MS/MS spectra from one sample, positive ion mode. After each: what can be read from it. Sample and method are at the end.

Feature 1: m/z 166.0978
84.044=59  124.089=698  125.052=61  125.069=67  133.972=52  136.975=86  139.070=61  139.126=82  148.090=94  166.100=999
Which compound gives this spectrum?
Formula candidates: C8H12N3O+ (57% of fragment height). Top candidate: [M+H]+ of C8H11N3O. If C8H12N3O+: assigned ions: 125.069 C6H9N2O+, 84.044 C4H6NO+. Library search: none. Retention time: 7.5 min.

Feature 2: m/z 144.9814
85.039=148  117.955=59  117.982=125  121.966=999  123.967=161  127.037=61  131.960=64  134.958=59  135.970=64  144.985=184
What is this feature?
Reads as inorganic or metal-containing ion. This scan alone may not settle the call. (p = 0.78). Retention time: 7.5 min.

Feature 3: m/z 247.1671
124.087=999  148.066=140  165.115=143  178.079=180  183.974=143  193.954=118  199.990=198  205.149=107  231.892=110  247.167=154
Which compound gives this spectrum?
Best ion formula, uncertain: C12H19N6+. This scan alone may not settle the call. Retention time: 7.6 min.

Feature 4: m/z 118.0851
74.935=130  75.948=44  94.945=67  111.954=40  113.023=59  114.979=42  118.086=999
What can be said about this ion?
Best ion formula, uncertain: C5H12NO2+. This scan alone may not settle the call. Retention time: 7.7 min.

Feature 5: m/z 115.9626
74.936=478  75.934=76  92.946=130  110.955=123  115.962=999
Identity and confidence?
Reads as inorganic or metal-containing ion. (p = 0.80). Retention time: 7.8 min.

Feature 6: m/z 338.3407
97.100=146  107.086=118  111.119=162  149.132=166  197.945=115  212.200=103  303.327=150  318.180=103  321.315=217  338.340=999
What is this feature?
A weak lead: FA 22:1 amide, C22H43NO, [M+H]+. Retention time: 7.9 min.

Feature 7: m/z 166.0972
83.046=52  83.058=45  120.081=50  123.090=52[C7H11N2+ (HNCO lost)]  124.052=47[C5H6N3O+ (C3H6 lost)]  124.085=803[C6H10N3+ (C2H2O lost)]  125.087=116  133.068=42  139.123=42  166.095=999[C8H12N3O+ (precursor)]
Which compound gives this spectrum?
C8H12N3O+; most likely C8H11N3O as [M+H]+. No structure assigned. This scan alone may not settle the call. (p = 0.84). Retention time: 8.0 min.
Candidates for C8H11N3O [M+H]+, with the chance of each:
- N-(2,5-dimethylpyrimidin-4-yl)acetamide, CC(=O)Nc1nc(C)ncc1C (in silico), p=0.08
- CC(=O)Nc1cnc(C)nc1C (in silico), p=0.04
- CC(=O)Nc1nc(C)cnc1C (in silico), p=0.03
- none of these, p=0.85

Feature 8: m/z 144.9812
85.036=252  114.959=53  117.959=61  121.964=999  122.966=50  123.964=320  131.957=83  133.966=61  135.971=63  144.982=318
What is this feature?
Reads as inorganic or metal-containing ion. (p = 0.80). Retention time: 8.1 min.

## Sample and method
Source given for the study: Escherichia coli
MS platform: maXis 4G
Medium: tryptic soy broth
Extract: solid-phase extraction, methanol eluate
Material: culture supernatant
Title: AMG Bloom Attack
Tags: bacteria, cultures, bloom
